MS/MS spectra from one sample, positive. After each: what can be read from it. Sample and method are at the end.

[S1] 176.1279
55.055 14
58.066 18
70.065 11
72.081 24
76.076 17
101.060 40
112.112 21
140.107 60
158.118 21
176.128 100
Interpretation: Tentatively 5-(2-hydroxypropylamino)pentanoic acid, CC(O)CNCCCCC(=O)O (C8H17NO3, [M+H]+). (p = 0.62). Retention time: 0.4 min.
Ranked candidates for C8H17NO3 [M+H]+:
5-(2-hydroxypropylamino)pentanoic acid, CC(O)CNCCCCC(=O)O, p=0.62
not listed, p=0.38
Fragment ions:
55.055 C4H7+
58.066 C3H8N+
70.065 C4H8N+
72.081 C4H10N+
76.076 C3H10NO+
101.060 C5H9O2+ (loss of C3H9NO)
112.112 C7H14N+ (loss of CH2O2 + H2O)
140.107 C8H14NO+ (loss of 2 H2O)
158.118 C8H16NO2+ (loss of H2O)
176.128 C8H18NO3+ (precursor)

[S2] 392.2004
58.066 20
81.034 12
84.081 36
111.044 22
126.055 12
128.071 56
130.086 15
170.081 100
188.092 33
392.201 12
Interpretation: Tentative formulas, best first: C18H35NO4PS+ 0.14. Small ions: 84.081 C5H10N+, 58.066 C3H8N+. Possible markers: 84.081 (lysine or pipecolate immonium). Retention time: 0.4 min.

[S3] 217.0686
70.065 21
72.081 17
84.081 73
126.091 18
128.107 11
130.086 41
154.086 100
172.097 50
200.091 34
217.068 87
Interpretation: Small ions: 70.065 C4H8N+. Possible markers: 70.065 (proline immonium). Retention time: 0.3 min.

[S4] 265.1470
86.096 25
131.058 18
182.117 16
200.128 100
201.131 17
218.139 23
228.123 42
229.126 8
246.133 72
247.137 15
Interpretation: Likely formula C11H21NO6 ([M+H]+, ion C11H22NO6+). Likely class: Carboxylic acids and derivatives. The selected precursor is its M+1 isotope peak. (p = 0.83). Retention time: 0.4 min.

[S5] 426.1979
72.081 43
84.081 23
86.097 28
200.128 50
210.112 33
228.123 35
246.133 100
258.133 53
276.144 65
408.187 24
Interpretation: Likely formula C17H31NO11 ([M+H]+, ion C17H32NO11+). (p = 0.89). Retention time: 0.5 min.
Fragment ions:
72.081 C4H10N+
84.081 C5H10N+
86.097 C5H12N+
200.128 C10H18NO3+
210.112 C11H16NO3+
228.123 C11H18NO4+
246.133 C11H20NO5+
258.133 C12H20NO5+
276.144 C12H22NO6+
408.187 C17H30NO10+ (loss of H2O)

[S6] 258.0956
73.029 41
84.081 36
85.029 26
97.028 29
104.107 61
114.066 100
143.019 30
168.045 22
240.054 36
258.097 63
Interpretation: Small ions: 104.107 C5H14NO+, 85.029 C4H5O2+, 84.081 C5H10N+, 73.029 C3H5O2+. Possible markers: 104.107 (choline), 84.081 (lysine or pipecolate immonium). Retention time: 0.3 min.

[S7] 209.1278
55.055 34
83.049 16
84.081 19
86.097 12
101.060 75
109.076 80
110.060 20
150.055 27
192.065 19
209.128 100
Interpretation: Tentative composition C11H17N2O2+. (p = 0.84). Retention time: 0.4 min.
Fragment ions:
55.055 C4H7+
83.049 C5H7O+
84.081 C5H10N+
86.097 C5H12N+
101.060 C5H9O2+
109.076 C6H9N2+
110.060 C6H8NO+ (loss of C5H9NO)
150.055 C8H8NO2+ (loss of C3H9N)
209.128 C11H17N2O2+ (precursor)

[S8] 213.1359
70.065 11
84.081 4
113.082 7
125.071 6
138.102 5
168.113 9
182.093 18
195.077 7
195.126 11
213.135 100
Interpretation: Tentative composition C9H17N4O2+. (p = 0.85). Retention time: 0.5 min.
Fragment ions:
70.065 C4H8N+
84.081 C5H10N+
113.082 C4H9N4+
125.071 C6H9N2O+ (loss of C3H8N2O)
138.102 C7H12N3+ (loss of C2H5NO2)
168.113 C8H14N3O+ (loss of CH3NO)
182.093 C8H12N3O2+ (loss of CH5N)
213.135 C9H17N4O2+ (precursor)

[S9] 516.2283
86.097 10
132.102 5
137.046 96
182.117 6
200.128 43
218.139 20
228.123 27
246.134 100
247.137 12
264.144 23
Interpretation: Tentative composition C20H38NO14+. This scan alone may not settle the call. (p = 0.80). Retention time: 0.4 min.
Fragment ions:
86.097 C5H12N+
132.102 C6H14NO2+
182.117 C10H16NO2+
200.128 C10H18NO3+
218.139 C10H20NO4+
228.123 C11H18NO4+
246.134 C11H20NO5+
264.144 C11H22NO6+

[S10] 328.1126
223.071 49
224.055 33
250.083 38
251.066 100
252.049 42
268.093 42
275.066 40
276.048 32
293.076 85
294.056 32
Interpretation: Reads as metal adduct ion. (p = 0.56). Retention time: 0.4 min.

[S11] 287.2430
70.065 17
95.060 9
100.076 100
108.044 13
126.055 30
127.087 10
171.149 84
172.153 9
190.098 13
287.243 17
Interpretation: Tentatively N1,N12-Diacetylspermine, CC(=O)NCCCNCCCCNCCCNC(C)=O (C14H30N4O2, [M+H]+). (p = 0.66). Retention time: 0.3 min.
Ranked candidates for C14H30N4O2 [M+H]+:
N1,N12-Diacetylspermine, CC(=O)NCCCNCCCCNCCCNC(C)=O, p=0.66
not listed, p=0.34
Fragment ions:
70.065 C4H8N+
95.060 C5H7N2+
100.076 C5H10NO+
108.044 C6H6NO+
126.055 C6H8NO2+
127.087 C6H11N2O+
171.149 C9H19N2O+
287.243 C14H31N4O2+ (precursor)

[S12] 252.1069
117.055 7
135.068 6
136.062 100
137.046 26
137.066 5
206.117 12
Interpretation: Tentatively Deoxyadenosine, Nc1ncnc2c1ncn2C1CC(O)C(CO)O1 (C10H13N5O3, [M+H]+). Likely class: Purine nucleosides. (p = 0.68). Retention time: 0.4 min.
Ranked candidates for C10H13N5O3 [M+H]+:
Deoxyadenosine, Nc1ncnc2c1ncn2C1CC(O)C(CO)O1, p=0.68
not listed, p=0.32
Fragment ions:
117.055 C5H9O3+
136.062 C5H6N5+
137.046 C5H5N4O+

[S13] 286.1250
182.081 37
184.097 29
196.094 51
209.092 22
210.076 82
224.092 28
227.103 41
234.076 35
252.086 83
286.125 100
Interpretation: Unknown. Retention time: 0.4 min.

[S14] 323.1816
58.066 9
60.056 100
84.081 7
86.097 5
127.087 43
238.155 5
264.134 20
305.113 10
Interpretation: Tentative composition C14H23N6O3+. (p = 0.58). Retention time: 0.4 min.
Fragment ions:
58.066 C3H8N+
84.081 C5H10N+
86.097 C5H12N+
127.087 C6H11N2O+
238.155 C12H20N3O2+ (loss of C2H3N3O)
264.134 C13H18N3O3+ (loss of CH5N3)

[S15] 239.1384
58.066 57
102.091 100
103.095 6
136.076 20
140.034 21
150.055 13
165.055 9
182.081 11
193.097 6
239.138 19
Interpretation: Ion formula C12H19N2O3+; adduct and structure open. This scan alone may not settle the call. (p = 0.92). Retention time: 0.5 min.
Fragment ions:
58.066 C3H8N+
102.091 C5H12NO+
136.076 C8H10NO+
140.034 C6H6NO3+ (loss of C6H13N)
150.055 C8H8NO2+ (loss of C4H11NO)
165.055 C9H9O3+ (loss of C3H10N2)
182.081 C9H12NO3+ (loss of C3H7N)
193.097 C10H13N2O2+ (loss of C2H6O)
239.138 C12H19N2O3+ (precursor)

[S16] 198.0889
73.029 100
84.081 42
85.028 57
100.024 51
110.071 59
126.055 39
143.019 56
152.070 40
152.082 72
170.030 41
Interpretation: Small ions: 85.028 C4H5O2+, 84.081 C5H10N+, 73.029 C3H5O2+. Possible markers: 84.081 (lysine or pipecolate immonium). Retention time: 0.3 min.

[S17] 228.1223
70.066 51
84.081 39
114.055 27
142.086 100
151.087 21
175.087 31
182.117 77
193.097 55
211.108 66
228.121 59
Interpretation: Likely formula C11H17NO4 ([M+H]+, ion C11H18NO4+). (p = 0.72). Retention time: 0.4 min.
Fragment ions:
70.066 C4H8N+
84.081 C5H10N+
114.055 C5H8NO2+
142.086 C7H12NO2+ (loss of C4H6O2)
182.117 C10H16NO2+ (loss of CH2O2)
228.121 C11H18NO4+ (precursor)

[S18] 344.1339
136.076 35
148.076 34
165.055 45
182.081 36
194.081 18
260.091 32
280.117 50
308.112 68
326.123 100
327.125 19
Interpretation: Likely N-Fructosyl tyrosine, O=C(O)C(Cc1ccc(O)cc1)NCC1(O)OC(CO)C(O)C1O or a close isomer (C15H21NO8, [M+H]+). Likely class: Carboxylic acids and derivatives. (p = 0.81). Retention time: 0.4 min.
Ranked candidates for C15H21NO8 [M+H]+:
N-(1-deoxy-fructopyranos-1-yl)-tyrosine betaine, O=C(O)C(Cc1ccc(O)cc1)NCC1(O)OCC(O)C(O)C1O, p=0.18
N-Fructosyl tyrosine, O=C(O)C(Cc1ccc(O)cc1)NCC1(O)OC(CO)C(O)C1O, p=0.17
O=C(O)C(Cc1ccc(O)cc1)NCC(=O)C(O)C(O)C(O)CO, p=0.03
not listed, p=0.62
Fragment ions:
136.076 C8H10NO+
148.076 C9H10NO+
165.055 C9H9O3+
182.081 C9H12NO3+
194.081 C10H12NO3+
260.091 C14H14NO4+ (loss of CH8O4)
280.117 C14H18NO5+ (loss of CH2O2 + H2O)
308.112 C15H18NO6+ (loss of 2 H2O)
326.123 C15H20NO7+ (loss of H2O)

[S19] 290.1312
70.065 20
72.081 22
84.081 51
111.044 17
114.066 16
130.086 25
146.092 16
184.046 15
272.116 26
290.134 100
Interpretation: Small ions: 84.081 C5H10N+, 72.081 C4H10N+, 70.065 C4H8N+. Possible markers: 84.081 (lysine or pipecolate immonium), 70.065 (proline immonium). Retention time: 0.3 min.

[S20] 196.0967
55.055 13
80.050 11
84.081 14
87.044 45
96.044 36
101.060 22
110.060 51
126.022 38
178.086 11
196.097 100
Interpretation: Likely formula C10H13NO3 ([M+H]+, ion C10H14NO3+). (p = 0.82). Retention time: 0.5 min.
Fragment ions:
55.055 C4H7+
80.050 C5H6N+
84.081 C5H10N+
87.044 C4H7O2+
96.044 C5H6NO+
101.060 C5H9O2+ (loss of C5H5NO)
110.060 C6H8NO+ (loss of C4H6O2)
178.086 C10H12NO2+ (loss of H2O)
196.097 C10H14NO3+ (precursor)

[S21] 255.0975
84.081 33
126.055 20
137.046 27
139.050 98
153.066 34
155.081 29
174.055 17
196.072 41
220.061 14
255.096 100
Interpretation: Ion formula C11H15N2O5+; adduct and structure open. This scan alone may not settle the call. (p = 0.97). Retention time: 0.4 min.
Fragment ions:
84.081 C5H10N+
126.055 C6H8NO2+
139.050 C6H7N2O2+
153.066 C7H9N2O2+
155.081 C7H11N2O2+
174.055 C10H8NO2+ (loss of CH7NO3)
196.072 C10H12O4+•
220.061 C11H10NO4+ (loss of H2O + NH3)
255.096 C11H15N2O5+ (precursor)

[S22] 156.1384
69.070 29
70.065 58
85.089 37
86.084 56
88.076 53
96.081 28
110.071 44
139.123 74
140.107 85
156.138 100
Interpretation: Likely formula C9H17NO ([M+H]+, ion C9H18NO+). (p = 0.74). Retention time: 0.5 min.
Fragment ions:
69.070 C5H9+ (loss of C4H9NO)
70.065 C4H8N+ (loss of C5H10O)
88.076 C4H10NO+ (loss of C5H8)
96.081 C6H10N+ (loss of C3H8O)
140.107 C8H14NO+ (loss of CH4)
156.138 C9H18NO+ (precursor)

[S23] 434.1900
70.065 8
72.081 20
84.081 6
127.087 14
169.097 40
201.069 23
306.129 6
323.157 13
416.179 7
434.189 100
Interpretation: Likely formula C17H31N5O4S2 ([M+H]+, ion C17H32N5O4S2+). Likely class: Carboxylic acids and derivatives. (p = 0.87). Retention time: 0.4 min.
Fragment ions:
70.065 C4H8N+
72.081 C4H10N+
84.081 C5H10N+
127.087 C6H11N2O+
169.097 C8H13N2O2+
306.129 C12H24N3O2S2+
323.157 C12H27N4O2S2+
416.179 C17H30N5O3S2+ (loss of H2O)
434.189 C17H32N5O4S2+ (precursor)

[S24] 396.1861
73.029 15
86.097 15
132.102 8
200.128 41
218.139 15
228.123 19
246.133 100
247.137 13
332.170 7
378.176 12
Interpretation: Likely formula C16H29NO10 ([M+H]+, ion C16H30NO10+). (p = 0.80). Retention time: 0.4 min.
Fragment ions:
73.029 C3H5O2+
86.097 C5H12N+
132.102 C6H14NO2+
200.128 C10H18NO3+
218.139 C10H20NO4+
228.123 C11H18NO4+
246.133 C11H20NO5+
332.170 C15H26NO7+ (loss of CH2O2 + H2O)
378.176 C16H28NO9+ (loss of H2O)

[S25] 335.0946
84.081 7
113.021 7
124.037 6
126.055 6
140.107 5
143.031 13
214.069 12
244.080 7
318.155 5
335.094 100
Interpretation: Small ions: 84.081 C5H10N+. Possible markers: 84.081 (lysine or pipecolate immonium). Retention time: 0.3 min.

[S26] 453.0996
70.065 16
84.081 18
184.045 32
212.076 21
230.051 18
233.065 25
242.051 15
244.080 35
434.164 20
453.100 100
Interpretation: Small ions: 84.081 C5H10N+, 70.065 C4H8N+. Possible markers: 84.081 (lysine or pipecolate immonium), 70.065 (proline immonium). Retention time: 0.3 min.

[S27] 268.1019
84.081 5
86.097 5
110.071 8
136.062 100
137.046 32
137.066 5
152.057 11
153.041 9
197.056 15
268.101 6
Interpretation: [M+H]+ of C10H13N5O4, probably Adenosine, Nc1ncnc2c1ncn2C1OC(CO)C(O)C1O. Likely class: Purine nucleosides. (p = 0.72). Retention time: 0.4 min.
Ranked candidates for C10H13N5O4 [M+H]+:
Adenosine, Nc1ncnc2c1ncn2C1OC(CO)C(O)C1O, p=0.72
not listed, p=0.28
Fragment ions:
84.081 C5H10N+
110.071 C5H8N3+
136.062 C5H6N5+ protonated adenine
137.046 C5H5N4O+
152.057 C5H6N5O+
153.041 C5H5N4O2+
197.056 C8H9N2O4+ (loss of C2H5N3)
268.101 C10H14N5O4+ (precursor)

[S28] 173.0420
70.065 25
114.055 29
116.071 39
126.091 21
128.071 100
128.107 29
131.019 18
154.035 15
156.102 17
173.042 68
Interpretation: Not annotated. Retention time: 0.3 min.

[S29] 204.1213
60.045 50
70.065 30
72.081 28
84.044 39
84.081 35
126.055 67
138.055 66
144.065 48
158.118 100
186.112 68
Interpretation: Ion formula C9H18NO4+; adduct and structure open. This scan alone may not settle the call. (p = 0.94). Retention time: 0.4 min.
Fragment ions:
60.045 C2H6NO+
70.065 C4H8N+
72.081 C4H10N+
84.044 C4H6NO+
84.081 C5H10N+
126.055 C6H8NO2+ (loss of C3H10O2)
138.055 C7H8NO2+ (loss of C2H10O2)
144.065 C6H10NO3+ (loss of C3H8O)
158.118 C8H16NO2+ (loss of CH2O2)
186.112 C9H16NO3+ (loss of H2O)

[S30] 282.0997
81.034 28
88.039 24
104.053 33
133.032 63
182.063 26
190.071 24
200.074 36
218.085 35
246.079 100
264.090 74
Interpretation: Likely formula C10H19NO6S ([M+H]+, ion C10H20NO6S+). (p = 0.86). Retention time: 0.4 min.
Ranked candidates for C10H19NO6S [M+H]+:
CSCCC(NCC(=O)C(O)C(O)CO)C(=O)O, p=0.12
not listed, p=0.88
Fragment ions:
81.034 C5H5O+
88.039 C3H6NO2+
104.053 C4H10NS+
133.032 C5H9O2S+
182.063 C9H12NOS+
190.071 C7H12NO5+ (loss of C3H8OS)
200.074 C9H14NO2S+ (loss of CH6O4)
218.085 C9H16NO3S+ (loss of CH2O2 + H2O)
246.079 C10H16NO4S+ (loss of 2 H2O)
264.090 C10H18NO5S+ (loss of H2O)

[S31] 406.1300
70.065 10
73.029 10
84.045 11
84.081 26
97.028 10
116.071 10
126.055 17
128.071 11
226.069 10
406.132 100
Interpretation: Tentatively Gal.beta.1-4GlcNAc, CC(=O)NC1C(O)OC(CO)C(OC2OC(CO)C(O)C(O)C2O)C1O or a related isomer (C14H25NO11, [M+Na]+). This scan alone may not settle the call. (p = 0.69). Retention time: 0.3 min.
Fragment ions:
70.065 C4H8N+
73.029 C3H5O2+
84.045 C4H6NO+
84.081 C5H10N+
97.028 C5H5O2+
116.071 C5H10NO2+
126.055 C6H8NO2+
128.071 C6H10NO2+
226.069 C8H13NNaO5+
406.132 C14H25NNaO11+ (precursor)

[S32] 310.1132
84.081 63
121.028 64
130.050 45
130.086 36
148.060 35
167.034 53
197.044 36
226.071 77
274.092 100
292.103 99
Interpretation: Tentatively N-acetylneuraminate, CC(=O)NC1C(O)CC(O)(C(=O)O)OC1C(O)C(O)CO (C11H19NO9, [M+H]+). (p = 0.60). Retention time: 0.3 min.
Ranked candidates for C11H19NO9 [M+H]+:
N-acetylneuraminate, CC(=O)NC1C(O)CC(O)(C(=O)O)OC1C(O)C(O)CO, p=0.60
Aceneuramic acid, CC(=O)NC(C(O)CC(=O)C(=O)O)C(O)C(O)C(O)CO, p=0.08
CC(=O)NC(C(O)C(O)CO)C1OC(O)(C(=O)O)CC1O, p=0.04
CC(=O)NC1C(O)CC2(OC1C(O)C(O)CO)OC2(O)O, p=0.03
not listed, p=0.25
Fragment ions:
84.081 C5H10N+
121.028 C7H5O2+
130.050 C5H8NO3+
130.086 C6H12NO2+
148.060 C5H10NO4+
167.034 C8H7O4+
197.044 C9H9O5+
226.071 C10H12NO5+ (loss of CH8O4)
274.092 C11H16NO7+ (loss of 2 H2O)
292.103 C11H18NO8+ (loss of H2O)

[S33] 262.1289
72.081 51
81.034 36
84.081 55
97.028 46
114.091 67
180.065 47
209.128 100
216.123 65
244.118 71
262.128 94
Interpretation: Tentative composition C11H20NO6+. This scan alone may not settle the call. (p = 0.75). Retention time: 0.3 min.
Fragment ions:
72.081 C4H10N+
81.034 C5H5O+
84.081 C5H10N+
97.028 C5H5O2+
114.091 C6H12NO+
180.065 C9H10NO3+ (loss of C2H10O3)
216.123 C10H18NO4+ (loss of CH2O2)
244.118 C11H18NO5+ (loss of H2O)
262.128 C11H20NO6+ (precursor)

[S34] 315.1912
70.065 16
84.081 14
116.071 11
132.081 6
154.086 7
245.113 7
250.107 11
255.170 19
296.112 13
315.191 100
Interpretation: Tentative formulas, best first: C15H27N2O5+ 0.19. Losses from the precursor: C2H4O2 to 255.170. Small ions: 132.081 C9H10N+, 116.071 C5H10NO2+, 84.081 C5H10N+, 70.065 C4H8N+. Possible markers: 84.081 (lysine or pipecolate immonium), 70.065 (proline immonium). Retention time: 0.5 min.

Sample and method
Organism: Mus musculus
Mass spectrometer: Q Exactive
Study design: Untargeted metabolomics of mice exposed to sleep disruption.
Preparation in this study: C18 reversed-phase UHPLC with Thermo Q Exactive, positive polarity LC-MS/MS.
Treatment: sleep disruption (group not specified)
Strain: C57BL/6N
Method: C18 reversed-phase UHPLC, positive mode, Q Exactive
Data set: ONR MouseStudy
Tags: Sleep disruption
